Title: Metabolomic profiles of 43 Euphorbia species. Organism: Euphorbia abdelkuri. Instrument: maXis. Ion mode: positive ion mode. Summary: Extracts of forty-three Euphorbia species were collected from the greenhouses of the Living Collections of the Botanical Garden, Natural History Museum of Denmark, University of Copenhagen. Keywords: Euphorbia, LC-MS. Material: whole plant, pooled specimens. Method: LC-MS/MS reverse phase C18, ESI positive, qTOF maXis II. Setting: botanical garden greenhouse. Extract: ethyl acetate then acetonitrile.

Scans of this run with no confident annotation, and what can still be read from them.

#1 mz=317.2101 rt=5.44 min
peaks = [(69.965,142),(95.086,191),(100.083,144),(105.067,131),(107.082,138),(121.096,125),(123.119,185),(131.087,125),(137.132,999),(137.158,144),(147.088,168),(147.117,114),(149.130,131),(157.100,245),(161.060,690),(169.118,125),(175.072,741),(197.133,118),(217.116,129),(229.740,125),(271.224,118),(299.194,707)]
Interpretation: Ion C20H29O3+, likely [M+H]+ of C20H28O3; structure open. Much of the strong signal is not assigned to this ion.

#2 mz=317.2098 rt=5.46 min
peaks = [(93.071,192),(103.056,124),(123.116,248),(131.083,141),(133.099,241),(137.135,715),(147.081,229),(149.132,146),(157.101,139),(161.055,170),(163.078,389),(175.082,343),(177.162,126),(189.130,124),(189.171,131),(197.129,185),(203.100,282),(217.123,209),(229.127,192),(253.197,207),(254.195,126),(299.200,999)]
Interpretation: Ion C20H29O3+, likely [M+H]+ of C20H28O3; structure open. Much of the strong signal is not assigned to this ion.

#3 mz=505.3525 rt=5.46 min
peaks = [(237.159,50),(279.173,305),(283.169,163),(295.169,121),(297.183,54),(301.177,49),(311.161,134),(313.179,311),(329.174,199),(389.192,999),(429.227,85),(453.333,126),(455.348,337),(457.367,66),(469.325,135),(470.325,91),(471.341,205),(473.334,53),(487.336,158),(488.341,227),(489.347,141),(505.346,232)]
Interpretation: Ion formula probably C30H49O6+. This scan alone may not settle the call. Much of the strong signal is not assigned to this ion.

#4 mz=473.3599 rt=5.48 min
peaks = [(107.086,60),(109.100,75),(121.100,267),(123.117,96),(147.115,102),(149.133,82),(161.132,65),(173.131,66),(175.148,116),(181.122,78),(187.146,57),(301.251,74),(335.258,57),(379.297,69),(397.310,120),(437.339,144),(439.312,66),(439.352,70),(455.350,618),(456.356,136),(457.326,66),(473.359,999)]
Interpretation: Ion C30H49O4+, likely [M+H]+ of C30H48O4; structure open.
Peak formulas, by exact mass: 107.086 C8H11+ | 109.100 C8H13+ | 123.117 C9H15+ | 147.115 C11H15+ | 161.132 C12H17+ | 173.131 C13H17+ | 187.146 C14H19+ | 301.251 C21H33O+ | 379.297 C27H39O+ (loss of C3H10O3) | 437.339 C30H45O2+ (loss of 2 H2O) | 455.350 C30H47O3+ (loss of H2O) | 457.326 C29H45O4+ (loss of CH4) | 473.359 C30H49O4+ (precursor)

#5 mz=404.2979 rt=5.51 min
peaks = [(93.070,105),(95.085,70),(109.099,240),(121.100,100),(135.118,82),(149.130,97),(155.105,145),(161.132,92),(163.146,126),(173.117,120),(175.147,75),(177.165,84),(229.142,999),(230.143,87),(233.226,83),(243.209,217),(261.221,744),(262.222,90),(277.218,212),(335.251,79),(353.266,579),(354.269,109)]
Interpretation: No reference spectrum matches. Tentative formulas, best first: C21H42NO6+ (48% of fragment height). Low-mass fragments fit 161.132 C12H17+, 95.085 C7H11+, 93.070 C7H9+.

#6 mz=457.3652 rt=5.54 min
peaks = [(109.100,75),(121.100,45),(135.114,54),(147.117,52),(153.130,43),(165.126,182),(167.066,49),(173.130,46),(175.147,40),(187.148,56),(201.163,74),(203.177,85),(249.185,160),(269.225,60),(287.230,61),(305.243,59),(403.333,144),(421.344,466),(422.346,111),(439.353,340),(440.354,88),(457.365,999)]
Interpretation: Ion C30H49O3+, likely [M+H]+ of C30H48O3; structure open.
Peak formulas, by exact mass: 109.100 C8H13+ | 147.117 C11H15+ | 165.126 C11H17O+ | 173.130 C13H17+ | 175.147 C13H19+ | 187.148 C14H19+ | 201.163 C15H21+ | 203.177 C15H23+ | 269.225 C20H29+ | 403.333 C30H43+ (loss of 3 H2O) | 421.344 C30H45O+ (loss of 2 H2O) | 439.353 C30H47O2+ (loss of H2O) | 457.365 C30H49O3+ (precursor)

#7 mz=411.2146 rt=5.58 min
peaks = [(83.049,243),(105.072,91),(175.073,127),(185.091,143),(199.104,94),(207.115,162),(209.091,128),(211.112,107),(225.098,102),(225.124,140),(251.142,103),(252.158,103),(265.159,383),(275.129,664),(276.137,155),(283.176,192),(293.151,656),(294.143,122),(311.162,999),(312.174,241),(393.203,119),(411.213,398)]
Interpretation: Ion formula probably C25H31O5+. Likely class: Prenol lipids.
Peak formulas, by exact mass: 83.049 C5H7O+ | 175.073 C11H11O2+ | 207.115 C16H15+ | 251.142 C18H19O+ | 293.151 C20H21O2+ | 294.143 C16H22O5+• | 311.162 C20H23O3+ | 393.203 C25H29O4+ (loss of H2O) | 411.213 C25H31O5+ (precursor)

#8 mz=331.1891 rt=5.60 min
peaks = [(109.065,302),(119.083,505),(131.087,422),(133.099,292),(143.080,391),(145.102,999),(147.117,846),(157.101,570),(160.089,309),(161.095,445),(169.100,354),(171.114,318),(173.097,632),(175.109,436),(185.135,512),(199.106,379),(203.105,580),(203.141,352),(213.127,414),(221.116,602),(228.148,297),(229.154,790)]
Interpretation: Ion C20H27O4+, likely [M+H]+ of C20H26O4; structure open.

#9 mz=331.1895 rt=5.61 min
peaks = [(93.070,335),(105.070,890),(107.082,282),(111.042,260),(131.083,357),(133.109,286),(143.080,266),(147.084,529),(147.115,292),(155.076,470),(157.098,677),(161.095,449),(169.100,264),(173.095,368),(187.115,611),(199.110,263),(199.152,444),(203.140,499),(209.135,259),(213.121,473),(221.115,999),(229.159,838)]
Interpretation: Ion formula probably C20H27O4+. This scan alone may not settle the call. Much of the strong signal is not assigned to this ion.

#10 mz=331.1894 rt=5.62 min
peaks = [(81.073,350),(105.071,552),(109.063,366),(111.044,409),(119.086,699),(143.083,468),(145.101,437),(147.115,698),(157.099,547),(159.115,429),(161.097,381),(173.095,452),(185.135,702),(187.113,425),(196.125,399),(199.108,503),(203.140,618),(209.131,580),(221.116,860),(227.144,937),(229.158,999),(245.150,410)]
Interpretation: Ion C20H27O4+, likely [M+H]+ of C20H26O4; structure open.

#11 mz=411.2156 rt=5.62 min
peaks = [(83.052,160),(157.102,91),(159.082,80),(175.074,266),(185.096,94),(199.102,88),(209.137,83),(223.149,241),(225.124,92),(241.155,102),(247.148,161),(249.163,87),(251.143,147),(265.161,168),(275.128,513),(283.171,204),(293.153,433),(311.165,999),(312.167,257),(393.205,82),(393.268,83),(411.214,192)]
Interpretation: Ion formula probably C25H31O5+. This scan alone may not settle the call.

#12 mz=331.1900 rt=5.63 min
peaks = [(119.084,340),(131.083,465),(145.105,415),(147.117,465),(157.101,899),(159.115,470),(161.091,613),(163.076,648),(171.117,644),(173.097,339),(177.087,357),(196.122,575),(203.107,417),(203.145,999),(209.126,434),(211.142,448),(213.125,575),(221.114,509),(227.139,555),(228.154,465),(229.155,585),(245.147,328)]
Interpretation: Ion formula probably C20H27O4+. This scan alone may not settle the call. Much of the strong signal is not assigned to this ion.

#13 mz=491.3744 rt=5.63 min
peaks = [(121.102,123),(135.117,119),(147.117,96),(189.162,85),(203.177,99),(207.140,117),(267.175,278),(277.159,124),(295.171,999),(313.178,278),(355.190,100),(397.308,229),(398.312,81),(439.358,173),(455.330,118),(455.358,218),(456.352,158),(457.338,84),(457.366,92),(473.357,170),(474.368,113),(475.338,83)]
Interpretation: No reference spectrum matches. No confident formula. Low-mass fragments fit 135.117 C10H15+.

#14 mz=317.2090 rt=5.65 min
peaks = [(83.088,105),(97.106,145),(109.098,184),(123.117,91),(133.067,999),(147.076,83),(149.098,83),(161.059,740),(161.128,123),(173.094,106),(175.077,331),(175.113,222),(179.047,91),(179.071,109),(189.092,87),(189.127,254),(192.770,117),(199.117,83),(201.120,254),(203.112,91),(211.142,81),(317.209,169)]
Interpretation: Ion C20H29O3+, likely [M+H]+ of C20H28O3; structure open. Much of the strong signal is not assigned to this ion.

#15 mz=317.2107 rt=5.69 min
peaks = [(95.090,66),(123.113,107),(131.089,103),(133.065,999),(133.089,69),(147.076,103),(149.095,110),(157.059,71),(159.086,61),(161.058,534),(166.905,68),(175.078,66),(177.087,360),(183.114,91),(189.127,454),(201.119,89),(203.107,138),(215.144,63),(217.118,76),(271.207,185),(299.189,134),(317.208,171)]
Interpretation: The ion is C20H29O3+. This scan alone may not settle the call.

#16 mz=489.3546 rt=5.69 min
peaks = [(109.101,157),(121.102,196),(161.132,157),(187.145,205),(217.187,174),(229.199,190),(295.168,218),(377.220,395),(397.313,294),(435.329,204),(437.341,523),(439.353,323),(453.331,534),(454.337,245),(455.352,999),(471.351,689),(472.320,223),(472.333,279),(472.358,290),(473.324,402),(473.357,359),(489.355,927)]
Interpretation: Ion formula probably C30H49O5+.

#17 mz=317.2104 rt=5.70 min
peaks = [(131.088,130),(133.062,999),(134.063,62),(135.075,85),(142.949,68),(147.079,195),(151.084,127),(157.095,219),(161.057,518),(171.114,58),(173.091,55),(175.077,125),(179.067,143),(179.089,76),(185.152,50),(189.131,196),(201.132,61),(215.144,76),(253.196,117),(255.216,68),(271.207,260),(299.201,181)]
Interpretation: Ion formula probably C20H29O3+. Much of the strong signal is not assigned to this ion.

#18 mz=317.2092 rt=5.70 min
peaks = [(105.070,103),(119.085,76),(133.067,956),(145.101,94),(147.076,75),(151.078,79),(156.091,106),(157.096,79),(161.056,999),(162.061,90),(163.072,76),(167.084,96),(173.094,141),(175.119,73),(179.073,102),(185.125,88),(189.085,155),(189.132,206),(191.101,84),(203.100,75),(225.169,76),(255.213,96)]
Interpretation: Ion formula probably C20H29O3+. Much of the strong signal is not assigned to this ion.

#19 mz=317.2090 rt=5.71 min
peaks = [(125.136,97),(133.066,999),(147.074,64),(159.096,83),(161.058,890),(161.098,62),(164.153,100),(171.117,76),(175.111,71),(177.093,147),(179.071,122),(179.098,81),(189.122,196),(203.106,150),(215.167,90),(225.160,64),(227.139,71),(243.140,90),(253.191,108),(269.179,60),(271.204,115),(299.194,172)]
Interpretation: Ion C20H29O3+, likely [M+H]+ of C20H28O3; structure open.

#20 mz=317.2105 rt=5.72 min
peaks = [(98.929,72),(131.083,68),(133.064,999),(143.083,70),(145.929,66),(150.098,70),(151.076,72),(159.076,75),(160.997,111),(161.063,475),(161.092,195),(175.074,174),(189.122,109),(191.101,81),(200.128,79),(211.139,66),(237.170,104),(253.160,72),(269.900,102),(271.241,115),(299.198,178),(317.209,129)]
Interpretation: Ion C20H29O3+, likely [M+H]+ of C20H28O3; structure open. This scan alone may not settle the call.
Peak formulas, by exact mass: 133.064 C9H9O+ | 175.074 C11H11O2+ | 299.198 C20H27O2+ (loss of H2O) | 317.209 C20H29O3+ (precursor)

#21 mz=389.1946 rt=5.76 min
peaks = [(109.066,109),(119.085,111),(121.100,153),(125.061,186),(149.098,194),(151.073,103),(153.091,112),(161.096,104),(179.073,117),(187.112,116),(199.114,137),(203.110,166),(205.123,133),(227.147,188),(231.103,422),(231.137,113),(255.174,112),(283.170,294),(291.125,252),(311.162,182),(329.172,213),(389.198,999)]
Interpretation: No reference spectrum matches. No confident formula. Losses from the precursor: C2H4O2 to 329.172. Low-mass fragments fit 119.085 C9H11+.

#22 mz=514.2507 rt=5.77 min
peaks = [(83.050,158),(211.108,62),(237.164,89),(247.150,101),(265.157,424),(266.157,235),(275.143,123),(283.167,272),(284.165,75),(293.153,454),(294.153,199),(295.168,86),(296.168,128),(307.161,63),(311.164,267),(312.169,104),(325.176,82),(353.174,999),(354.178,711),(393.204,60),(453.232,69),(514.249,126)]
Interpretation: Ion formula probably C29H37O8+. What was isolated is the M+1 isotope of that ion.
